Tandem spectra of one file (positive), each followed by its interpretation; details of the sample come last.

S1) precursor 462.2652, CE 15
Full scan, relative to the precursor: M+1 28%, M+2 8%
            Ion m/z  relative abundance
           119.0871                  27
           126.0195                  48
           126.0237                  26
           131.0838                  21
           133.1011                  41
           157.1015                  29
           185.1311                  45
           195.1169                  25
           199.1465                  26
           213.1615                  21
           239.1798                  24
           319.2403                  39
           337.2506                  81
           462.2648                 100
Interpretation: Best ion formula, uncertain: C26H40NO4S+. Eluted at 394 s.

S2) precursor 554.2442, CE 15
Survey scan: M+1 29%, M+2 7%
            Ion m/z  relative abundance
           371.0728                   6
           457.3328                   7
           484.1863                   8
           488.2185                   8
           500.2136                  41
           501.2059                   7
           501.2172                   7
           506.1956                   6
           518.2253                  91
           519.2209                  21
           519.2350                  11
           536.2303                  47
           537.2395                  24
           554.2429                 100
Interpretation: Neutral losses: 2 H2O to 518.2253, 3 H2O to 500.2136. No confident formula. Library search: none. Eluted at 395 s.

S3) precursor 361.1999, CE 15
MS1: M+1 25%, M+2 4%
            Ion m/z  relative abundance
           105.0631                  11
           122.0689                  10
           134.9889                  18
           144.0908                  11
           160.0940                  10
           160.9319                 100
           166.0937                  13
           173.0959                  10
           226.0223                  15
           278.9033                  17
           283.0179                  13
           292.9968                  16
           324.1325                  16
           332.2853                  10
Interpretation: Ion formula C21H29O5+; adduct and structure open. A better scan would help confirm this. Much of the strong signal is not assigned to this ion. Eluted at 400 s.

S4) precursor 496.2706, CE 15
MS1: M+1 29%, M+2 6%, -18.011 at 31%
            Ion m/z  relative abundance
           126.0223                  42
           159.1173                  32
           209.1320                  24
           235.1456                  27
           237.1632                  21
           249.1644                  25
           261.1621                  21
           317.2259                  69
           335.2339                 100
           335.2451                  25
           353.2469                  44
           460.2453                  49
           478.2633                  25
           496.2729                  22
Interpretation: Ion formula C26H42NO6S+; adduct and structure open. (p = 1.00). Eluted at 407 s.
Peaks:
- 126.0223 C2H8NO3S+
- 159.1173 C12H15+
- 209.1320 C16H17+
- 237.1632 C18H21+
- 249.1644 C19H21+
- 317.2259 C24H29+ loss of C2H13NO6S
- 353.2469 C24H33O2+ loss of C2H9NO4S
- 478.2633 C26H40NO5S+ loss of H2O
- 496.2729 C26H42NO6S+ (precursor)

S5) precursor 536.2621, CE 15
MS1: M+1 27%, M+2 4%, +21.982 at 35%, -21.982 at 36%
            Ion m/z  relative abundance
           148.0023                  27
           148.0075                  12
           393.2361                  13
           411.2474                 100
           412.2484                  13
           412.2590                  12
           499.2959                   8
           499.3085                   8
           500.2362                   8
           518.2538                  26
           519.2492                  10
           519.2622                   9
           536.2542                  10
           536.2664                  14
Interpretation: Ion formula C26H43NNaO7S+; adduct and structure open. Eluted at 408 s.

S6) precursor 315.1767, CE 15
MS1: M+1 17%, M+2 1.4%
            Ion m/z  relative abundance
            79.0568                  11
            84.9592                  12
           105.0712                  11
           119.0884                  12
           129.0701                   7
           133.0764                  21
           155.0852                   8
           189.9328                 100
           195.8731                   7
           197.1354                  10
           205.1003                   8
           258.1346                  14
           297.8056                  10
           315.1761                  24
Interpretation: No confident formula. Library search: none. Eluted at 414 s.

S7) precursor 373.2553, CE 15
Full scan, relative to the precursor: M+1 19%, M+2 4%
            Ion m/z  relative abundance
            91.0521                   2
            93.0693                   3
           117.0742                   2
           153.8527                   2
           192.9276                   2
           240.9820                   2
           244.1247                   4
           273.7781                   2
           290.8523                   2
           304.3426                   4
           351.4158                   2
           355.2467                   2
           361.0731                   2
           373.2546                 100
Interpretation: Neutral losses: H2O to 355.2467. No confident formula. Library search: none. Eluted at 419 s.

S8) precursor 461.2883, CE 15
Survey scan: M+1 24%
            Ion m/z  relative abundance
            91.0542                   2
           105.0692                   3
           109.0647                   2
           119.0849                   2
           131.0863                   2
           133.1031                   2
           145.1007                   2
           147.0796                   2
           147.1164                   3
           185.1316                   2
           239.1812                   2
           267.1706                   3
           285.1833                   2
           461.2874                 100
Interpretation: C27H41O6+; most likely C27H40O6 as [M+H]+. No structure assigned. A better scan would help confirm this. (p = 0.71). Eluted at 423 s.
Peaks:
- 91.0542 C7H7+
- 105.0692 C8H9+
- 109.0647 C7H9O+
- 119.0849 C9H11+
- 131.0863 C10H11+
- 145.1007 C11H13+
- 147.0796 C10H11O+
- 147.1164 C11H15+
- 185.1316 C14H17+
- 239.1812 C18H23+
- 285.1833 C19H25O2+ loss of C8H16O4
- 461.2874 C27H41O6+ (precursor)

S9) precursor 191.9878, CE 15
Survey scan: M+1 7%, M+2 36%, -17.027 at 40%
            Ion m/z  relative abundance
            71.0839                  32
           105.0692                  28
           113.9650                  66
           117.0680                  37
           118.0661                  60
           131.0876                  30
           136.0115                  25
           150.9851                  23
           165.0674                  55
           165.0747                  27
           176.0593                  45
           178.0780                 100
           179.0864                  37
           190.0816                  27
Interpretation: No confident formula. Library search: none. Eluted at 428 s.

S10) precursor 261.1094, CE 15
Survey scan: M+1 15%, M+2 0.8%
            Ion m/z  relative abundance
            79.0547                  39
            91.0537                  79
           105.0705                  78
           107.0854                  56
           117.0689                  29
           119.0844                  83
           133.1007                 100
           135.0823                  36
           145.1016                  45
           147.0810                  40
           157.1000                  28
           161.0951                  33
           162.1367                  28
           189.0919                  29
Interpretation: No confident formula. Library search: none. Eluted at 437 s.

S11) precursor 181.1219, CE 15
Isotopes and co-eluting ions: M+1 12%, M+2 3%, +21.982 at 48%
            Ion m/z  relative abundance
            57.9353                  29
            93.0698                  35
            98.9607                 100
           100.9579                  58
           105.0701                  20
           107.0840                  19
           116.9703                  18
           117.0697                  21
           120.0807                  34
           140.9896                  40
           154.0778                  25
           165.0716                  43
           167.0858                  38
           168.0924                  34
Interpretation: No confident formula. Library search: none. Eluted at 440 s.

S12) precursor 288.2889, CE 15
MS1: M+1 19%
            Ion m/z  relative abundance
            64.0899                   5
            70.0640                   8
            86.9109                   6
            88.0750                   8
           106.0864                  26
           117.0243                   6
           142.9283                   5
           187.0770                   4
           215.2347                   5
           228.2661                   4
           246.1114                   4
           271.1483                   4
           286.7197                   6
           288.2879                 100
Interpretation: Ion formula C17H38NO2+; adduct and structure open. Eluted at 448 s.

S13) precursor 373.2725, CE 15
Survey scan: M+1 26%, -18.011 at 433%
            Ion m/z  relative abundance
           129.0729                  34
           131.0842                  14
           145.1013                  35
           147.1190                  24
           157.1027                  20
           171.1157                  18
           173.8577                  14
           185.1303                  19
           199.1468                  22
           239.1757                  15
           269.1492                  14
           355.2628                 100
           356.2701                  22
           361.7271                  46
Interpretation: Ion formula C24H37O3+; adduct and structure open. Eluted at 458 s.

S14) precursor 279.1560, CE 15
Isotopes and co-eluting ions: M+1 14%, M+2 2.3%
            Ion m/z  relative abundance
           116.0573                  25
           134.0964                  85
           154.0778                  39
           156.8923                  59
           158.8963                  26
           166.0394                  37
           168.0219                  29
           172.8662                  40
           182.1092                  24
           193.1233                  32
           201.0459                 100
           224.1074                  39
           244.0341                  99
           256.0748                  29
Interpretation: No confident formula. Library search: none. Eluted at 458 s.

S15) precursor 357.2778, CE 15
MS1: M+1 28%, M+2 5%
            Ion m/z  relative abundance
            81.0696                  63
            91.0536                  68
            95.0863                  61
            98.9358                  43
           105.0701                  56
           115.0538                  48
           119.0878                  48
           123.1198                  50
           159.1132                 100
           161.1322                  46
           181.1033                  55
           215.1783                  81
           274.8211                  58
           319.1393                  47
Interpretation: Ion formula C24H37O2+; adduct and structure open. A better scan would help confirm this. Much of the strong signal is not assigned to this ion. Eluted at 461 s.

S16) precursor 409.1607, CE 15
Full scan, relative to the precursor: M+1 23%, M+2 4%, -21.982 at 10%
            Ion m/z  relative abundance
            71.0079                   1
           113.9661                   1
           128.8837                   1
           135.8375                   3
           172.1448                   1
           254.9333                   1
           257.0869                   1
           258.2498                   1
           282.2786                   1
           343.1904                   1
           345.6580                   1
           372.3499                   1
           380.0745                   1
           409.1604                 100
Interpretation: Best ion formula, uncertain: C22H26NaO6+. A better scan would help confirm this. Eluted at 464 s.

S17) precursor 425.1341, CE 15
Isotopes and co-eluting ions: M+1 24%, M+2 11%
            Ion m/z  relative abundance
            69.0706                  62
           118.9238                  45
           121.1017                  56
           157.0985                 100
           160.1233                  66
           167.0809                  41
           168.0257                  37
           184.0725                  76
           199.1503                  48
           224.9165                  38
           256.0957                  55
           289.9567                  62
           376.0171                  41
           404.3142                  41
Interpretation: No confident formula. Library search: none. Eluted at 465 s.

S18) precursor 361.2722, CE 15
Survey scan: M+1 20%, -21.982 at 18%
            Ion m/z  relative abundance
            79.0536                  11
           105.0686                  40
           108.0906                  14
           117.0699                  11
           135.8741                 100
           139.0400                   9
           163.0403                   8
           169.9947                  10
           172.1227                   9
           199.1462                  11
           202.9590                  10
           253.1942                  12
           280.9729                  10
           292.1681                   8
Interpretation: Best ion formula, uncertain: C23H37O3+. A better scan would help confirm this. Much of the strong signal is not assigned to this ion. Eluted at 473 s.

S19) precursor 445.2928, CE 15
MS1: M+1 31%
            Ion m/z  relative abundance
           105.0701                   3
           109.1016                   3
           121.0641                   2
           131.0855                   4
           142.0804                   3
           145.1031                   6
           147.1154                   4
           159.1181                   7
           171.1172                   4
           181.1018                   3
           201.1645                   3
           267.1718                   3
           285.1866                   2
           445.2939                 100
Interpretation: Best ion formula, uncertain: C27H41O5+. A better scan would help confirm this. Eluted at 479 s.

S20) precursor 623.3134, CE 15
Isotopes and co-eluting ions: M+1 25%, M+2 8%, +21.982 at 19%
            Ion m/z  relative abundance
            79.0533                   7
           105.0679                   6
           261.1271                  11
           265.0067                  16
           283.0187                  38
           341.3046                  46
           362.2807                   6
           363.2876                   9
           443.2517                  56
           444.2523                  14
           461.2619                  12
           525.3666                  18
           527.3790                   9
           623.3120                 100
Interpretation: Neutral losses: C6H10O5 to 461.2619, C6H12O6 to 443.2517. No confident formula. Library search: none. Eluted at 481 s.

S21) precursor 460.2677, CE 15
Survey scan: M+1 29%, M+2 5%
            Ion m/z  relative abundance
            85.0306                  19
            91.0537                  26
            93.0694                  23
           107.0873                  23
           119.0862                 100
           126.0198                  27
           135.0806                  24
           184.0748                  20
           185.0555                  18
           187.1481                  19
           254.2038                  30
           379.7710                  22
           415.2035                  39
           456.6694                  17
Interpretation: Best ion formula, uncertain: C26H38NO6+. A better scan would help confirm this. Eluted at 487 s.

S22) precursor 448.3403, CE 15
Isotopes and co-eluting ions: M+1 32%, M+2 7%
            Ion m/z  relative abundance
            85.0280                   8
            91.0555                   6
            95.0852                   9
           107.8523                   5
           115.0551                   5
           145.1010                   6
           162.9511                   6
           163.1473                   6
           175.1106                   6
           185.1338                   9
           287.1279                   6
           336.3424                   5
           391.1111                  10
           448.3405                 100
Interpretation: Ion formula C27H46NO4+; adduct and structure open. A better scan would help confirm this. Eluted at 490 s.

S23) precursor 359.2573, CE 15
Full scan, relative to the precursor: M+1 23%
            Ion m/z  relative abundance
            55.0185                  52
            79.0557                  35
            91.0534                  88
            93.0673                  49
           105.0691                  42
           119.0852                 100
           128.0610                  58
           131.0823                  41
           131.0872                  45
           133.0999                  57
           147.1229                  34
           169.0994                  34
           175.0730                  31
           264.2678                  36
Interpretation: Ion formula C23H35O3+; adduct and structure open. A better scan would help confirm this. Much of the strong signal is not assigned to this ion. Eluted at 495 s.

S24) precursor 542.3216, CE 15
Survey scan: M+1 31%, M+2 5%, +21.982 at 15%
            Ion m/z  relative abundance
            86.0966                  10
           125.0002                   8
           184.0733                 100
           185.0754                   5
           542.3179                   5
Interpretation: Ion formula C28H49NO7P+; adduct and structure open. Class: Glycerophospholipids. (p = 1.00). Eluted at 495 s.
Peaks:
- 86.0966 C5H12N+
- 125.0002 C2H6O4P+
- 184.0733 C5H15NO4P+

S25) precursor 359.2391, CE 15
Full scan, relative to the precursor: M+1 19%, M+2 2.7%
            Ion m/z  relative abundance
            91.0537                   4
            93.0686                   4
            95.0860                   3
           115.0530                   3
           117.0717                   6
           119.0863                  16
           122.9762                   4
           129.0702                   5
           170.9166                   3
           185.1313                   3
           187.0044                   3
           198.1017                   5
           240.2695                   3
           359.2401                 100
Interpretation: Ion formula C17H36NaO6+; adduct and structure open. This ion alone may not settle the call. Eluted at 507 s.

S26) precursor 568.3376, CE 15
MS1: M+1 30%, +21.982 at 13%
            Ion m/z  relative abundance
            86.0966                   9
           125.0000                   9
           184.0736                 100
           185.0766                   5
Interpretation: Likely the lipid LPC 22:6 (C30H50NO7P, [M+H]+). (p = 0.83). Eluted at 510 s.
Peaks:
- 86.0966 C5H12N+
- 125.0000 C2H6O4P+
- 184.0736 C5H15NO4P+

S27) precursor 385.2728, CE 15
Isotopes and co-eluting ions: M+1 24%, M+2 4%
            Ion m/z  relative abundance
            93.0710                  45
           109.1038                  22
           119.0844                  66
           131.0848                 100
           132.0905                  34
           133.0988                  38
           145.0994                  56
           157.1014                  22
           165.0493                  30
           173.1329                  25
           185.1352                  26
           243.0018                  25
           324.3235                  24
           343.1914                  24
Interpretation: Best ion formula, uncertain: C25H37O3+. May be an in-source fragment. Much of the strong signal is not assigned to this ion. Eluted at 511 s.

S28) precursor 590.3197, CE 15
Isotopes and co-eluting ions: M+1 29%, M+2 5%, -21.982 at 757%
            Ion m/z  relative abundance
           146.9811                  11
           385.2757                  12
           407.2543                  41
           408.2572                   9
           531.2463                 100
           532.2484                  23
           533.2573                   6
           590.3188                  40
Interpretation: A weak lead: LPC 22:6, C30H50NO7P, [M+Na]+. (p = 0.60). Eluted at 512 s.
Peaks:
- 146.9811 C2H5NaO4P+
- 385.2757 C25H37O3+
- 531.2463 C27H41NaO7P+ loss of C3H9N
- 590.3188 C30H50NNaO7P+ (precursor)

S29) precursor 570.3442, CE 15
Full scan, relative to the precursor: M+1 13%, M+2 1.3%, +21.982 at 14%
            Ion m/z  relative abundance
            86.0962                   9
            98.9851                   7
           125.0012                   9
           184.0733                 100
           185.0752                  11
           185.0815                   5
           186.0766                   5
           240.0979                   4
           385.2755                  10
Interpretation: A weak lead: LPC 22:6, C30H50NO7P, [M+H]+. The selected precursor is its M+2 isotope peak. (p = 0.58). Eluted at 512 s.

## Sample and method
Mass spectrometer: Waters SYNAPT G2-S
